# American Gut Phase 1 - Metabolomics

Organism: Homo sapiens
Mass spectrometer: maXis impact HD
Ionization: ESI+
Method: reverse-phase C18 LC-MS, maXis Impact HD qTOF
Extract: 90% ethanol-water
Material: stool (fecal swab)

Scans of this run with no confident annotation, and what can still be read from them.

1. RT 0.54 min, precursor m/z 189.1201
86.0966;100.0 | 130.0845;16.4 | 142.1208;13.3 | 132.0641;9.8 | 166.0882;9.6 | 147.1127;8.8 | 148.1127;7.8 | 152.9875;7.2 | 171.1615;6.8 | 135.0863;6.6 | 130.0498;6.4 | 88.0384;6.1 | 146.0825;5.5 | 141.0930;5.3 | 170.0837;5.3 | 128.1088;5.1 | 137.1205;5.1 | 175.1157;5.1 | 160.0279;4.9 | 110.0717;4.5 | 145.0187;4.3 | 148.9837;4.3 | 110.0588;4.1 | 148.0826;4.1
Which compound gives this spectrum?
Unassigned.

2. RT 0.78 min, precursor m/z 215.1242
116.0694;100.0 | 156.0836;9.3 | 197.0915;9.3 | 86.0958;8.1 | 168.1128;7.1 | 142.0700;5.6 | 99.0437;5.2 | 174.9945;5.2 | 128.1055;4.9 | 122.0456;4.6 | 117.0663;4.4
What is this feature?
Fragments with one fitting formula: 86.0958 C5H12N+.

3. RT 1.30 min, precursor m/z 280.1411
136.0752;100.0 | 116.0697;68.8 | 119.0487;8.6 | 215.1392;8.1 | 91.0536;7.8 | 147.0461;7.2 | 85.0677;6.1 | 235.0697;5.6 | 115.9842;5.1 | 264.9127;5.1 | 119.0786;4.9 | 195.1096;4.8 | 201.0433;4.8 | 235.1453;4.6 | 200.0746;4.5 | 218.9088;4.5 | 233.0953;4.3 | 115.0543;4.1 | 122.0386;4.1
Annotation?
Fragments with one fitting formula: 116.0697 C5H10NO2+, 91.0536 C7H7+.

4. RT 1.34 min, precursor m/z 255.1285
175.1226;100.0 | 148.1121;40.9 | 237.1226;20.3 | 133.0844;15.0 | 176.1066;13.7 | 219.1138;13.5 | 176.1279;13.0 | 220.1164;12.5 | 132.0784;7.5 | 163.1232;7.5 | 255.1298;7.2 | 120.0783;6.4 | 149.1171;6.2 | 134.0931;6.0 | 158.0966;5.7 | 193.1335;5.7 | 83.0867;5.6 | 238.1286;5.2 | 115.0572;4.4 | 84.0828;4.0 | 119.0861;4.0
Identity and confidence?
Fragments with one fitting formula: 148.1121 C10H14N+. Ranked ion formulas (unconfirmed): C11H19N4OS+ (score 0.19, explains 47%).

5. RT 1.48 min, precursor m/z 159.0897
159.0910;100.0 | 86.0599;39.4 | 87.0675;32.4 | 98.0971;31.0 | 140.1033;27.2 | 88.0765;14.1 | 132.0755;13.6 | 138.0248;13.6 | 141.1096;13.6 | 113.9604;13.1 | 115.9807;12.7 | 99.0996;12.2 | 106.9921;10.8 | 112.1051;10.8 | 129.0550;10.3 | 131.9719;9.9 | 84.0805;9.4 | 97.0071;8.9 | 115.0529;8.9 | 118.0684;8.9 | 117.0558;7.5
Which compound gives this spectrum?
Fragments with one fitting formula: 129.0550 C6H9O3+, 98.0971 C6H12N+, 88.0765 C4H10NO+, 86.0599 C4H8NO+, 84.0805 C5H10N+. Possible markers: 84.0805 (lysine or pipecolate immonium).

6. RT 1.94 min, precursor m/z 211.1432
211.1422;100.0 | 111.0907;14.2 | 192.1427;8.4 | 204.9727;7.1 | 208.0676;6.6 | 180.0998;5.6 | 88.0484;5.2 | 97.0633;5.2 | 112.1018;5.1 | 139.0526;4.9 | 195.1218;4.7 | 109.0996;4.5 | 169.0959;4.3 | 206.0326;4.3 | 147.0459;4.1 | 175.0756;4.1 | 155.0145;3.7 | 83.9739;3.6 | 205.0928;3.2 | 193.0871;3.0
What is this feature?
Mass differences fit CH5N to 180.0998, C3H6 to 169.0959. Ion formula probably C11H19N2O2+. This scan alone may not settle the call.

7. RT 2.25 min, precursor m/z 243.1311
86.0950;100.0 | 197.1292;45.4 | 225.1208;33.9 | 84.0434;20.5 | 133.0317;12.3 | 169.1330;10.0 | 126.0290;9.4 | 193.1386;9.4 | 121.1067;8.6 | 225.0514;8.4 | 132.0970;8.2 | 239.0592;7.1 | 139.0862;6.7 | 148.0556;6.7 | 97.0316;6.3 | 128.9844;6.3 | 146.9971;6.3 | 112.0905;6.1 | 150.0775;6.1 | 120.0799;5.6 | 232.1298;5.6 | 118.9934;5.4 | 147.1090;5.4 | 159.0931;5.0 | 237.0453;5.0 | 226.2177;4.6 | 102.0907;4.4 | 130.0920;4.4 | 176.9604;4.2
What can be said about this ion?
Mass differences fit H2O to 225.1208. Fragments with one fitting formula: 120.0799 C8H10N+, 84.0434 C4H6NO+. Possible markers: 84.0434 (glutamate or glutamine fragment).

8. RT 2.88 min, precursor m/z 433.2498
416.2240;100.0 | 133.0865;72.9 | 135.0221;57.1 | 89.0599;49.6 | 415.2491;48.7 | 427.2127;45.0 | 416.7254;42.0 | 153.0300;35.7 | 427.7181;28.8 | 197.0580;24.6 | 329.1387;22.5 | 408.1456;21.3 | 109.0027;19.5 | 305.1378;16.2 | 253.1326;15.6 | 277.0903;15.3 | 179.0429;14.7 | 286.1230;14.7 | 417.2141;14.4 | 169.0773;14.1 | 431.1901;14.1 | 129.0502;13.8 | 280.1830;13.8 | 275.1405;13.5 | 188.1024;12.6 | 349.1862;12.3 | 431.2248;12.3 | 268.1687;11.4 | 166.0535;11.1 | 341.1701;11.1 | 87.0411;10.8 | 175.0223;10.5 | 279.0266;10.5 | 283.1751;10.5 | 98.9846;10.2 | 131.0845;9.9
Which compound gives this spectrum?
Mass differences fit NH3 to 416.2240. Fragments with one fitting formula: 131.0845 C10H11+, 89.0599 C4H9O2+. Possible markers: 89.0599 (polyethylene glycol unit).

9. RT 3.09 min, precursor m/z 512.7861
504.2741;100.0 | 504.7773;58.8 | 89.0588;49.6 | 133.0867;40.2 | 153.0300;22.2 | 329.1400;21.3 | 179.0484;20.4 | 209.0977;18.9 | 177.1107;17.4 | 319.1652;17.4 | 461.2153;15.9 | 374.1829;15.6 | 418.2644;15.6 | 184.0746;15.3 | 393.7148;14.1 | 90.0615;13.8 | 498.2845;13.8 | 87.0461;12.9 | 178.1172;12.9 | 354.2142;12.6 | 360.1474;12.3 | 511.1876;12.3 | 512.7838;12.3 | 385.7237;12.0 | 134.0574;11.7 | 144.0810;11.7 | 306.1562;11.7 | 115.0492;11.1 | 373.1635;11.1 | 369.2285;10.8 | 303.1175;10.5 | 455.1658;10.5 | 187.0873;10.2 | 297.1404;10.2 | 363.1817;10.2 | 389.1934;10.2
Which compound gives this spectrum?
Fragments with one fitting formula: 144.0810 C10H10N+, 115.0492 C4H7N2O2+, 89.0588 C4H9O2+. Possible markers: 89.0588 (polyethylene glycol unit).

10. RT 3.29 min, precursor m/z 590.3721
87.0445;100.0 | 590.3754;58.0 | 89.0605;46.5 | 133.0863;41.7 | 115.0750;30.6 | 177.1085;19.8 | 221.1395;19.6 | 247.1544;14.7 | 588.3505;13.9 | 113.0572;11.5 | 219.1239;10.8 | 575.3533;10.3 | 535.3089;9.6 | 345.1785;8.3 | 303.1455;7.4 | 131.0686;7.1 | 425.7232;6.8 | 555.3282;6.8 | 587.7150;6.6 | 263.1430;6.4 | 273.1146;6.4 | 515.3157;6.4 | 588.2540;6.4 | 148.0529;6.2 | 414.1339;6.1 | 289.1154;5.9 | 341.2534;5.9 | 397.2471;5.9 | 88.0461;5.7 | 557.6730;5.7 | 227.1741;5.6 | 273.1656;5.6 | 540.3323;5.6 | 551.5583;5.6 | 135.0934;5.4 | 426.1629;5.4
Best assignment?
Ion formula probably C26H56NO13+. This spectrum alone may not be enough to confirm it. Confidence 0.62.

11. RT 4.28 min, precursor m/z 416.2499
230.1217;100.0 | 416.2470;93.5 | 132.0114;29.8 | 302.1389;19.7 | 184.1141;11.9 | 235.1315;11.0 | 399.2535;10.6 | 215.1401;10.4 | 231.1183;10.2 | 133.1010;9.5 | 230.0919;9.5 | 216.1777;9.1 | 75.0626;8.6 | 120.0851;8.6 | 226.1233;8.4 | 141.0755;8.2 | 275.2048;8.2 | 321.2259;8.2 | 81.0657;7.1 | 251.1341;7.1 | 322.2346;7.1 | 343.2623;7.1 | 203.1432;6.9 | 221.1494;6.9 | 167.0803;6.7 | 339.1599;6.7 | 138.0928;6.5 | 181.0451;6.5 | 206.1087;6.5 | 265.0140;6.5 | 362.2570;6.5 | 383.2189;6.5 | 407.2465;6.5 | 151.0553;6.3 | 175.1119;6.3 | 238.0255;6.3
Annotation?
Unknown.

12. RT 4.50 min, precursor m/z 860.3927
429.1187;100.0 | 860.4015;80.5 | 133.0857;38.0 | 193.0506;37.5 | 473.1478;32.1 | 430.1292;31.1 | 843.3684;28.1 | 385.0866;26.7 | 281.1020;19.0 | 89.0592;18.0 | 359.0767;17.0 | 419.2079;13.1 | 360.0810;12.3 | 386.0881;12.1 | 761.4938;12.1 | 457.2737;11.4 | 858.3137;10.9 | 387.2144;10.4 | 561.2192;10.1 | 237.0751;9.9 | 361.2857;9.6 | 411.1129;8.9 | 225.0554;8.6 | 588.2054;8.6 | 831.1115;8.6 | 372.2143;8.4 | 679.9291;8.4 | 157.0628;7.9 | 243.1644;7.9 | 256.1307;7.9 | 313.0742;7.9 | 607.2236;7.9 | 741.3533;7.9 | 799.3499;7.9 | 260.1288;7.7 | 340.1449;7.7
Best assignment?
Mass differences fit NH3 to 843.3684. Fragments with one fitting formula: 89.0592 C4H9O2+. Possible markers: 89.0592 (polyethylene glycol unit).

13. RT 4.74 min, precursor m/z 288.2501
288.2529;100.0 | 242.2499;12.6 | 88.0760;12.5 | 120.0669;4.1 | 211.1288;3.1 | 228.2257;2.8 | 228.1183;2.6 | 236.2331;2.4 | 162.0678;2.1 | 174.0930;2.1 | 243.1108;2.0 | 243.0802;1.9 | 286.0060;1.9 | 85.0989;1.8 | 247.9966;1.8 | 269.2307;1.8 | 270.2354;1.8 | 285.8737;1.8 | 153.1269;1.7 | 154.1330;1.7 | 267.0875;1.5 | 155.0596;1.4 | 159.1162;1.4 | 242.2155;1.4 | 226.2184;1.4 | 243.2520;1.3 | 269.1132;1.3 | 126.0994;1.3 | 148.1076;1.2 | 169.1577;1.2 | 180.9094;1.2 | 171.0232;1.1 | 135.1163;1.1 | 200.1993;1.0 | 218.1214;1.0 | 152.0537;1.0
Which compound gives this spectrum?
Fragments with one fitting formula: 88.0760 C4H10NO+.

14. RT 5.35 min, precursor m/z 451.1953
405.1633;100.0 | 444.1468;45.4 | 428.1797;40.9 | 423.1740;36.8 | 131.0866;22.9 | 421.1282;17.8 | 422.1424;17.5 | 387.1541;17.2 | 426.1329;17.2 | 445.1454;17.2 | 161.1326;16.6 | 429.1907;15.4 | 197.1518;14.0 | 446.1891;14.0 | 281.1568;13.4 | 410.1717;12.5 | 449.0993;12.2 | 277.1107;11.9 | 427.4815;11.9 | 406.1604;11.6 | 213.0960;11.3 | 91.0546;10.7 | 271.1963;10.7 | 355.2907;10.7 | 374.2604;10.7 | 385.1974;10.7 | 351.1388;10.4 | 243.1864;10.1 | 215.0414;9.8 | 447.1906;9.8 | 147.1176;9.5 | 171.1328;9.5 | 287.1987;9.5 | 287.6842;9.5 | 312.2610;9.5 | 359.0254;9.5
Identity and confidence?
Fragments with one fitting formula: 161.1326 C12H17+, 91.0546 C7H7+.

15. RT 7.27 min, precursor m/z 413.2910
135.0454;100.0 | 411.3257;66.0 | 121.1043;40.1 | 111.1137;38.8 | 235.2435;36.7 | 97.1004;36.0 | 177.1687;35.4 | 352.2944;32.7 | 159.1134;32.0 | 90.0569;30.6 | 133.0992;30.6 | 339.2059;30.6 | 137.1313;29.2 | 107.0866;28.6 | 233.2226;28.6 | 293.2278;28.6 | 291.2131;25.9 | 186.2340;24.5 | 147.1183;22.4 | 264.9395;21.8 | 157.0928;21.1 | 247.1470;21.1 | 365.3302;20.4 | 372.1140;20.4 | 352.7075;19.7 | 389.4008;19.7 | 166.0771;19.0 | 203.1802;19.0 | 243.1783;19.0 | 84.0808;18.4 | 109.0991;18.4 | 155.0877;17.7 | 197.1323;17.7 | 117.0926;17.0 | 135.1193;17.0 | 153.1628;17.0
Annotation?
Fragments with one fitting formula: 153.1628 C11H21+, 137.1313 C10H17+, 97.1004 C7H13+, 84.0808 C5H10N+. Possible markers: 84.0808 (lysine or pipecolate immonium).
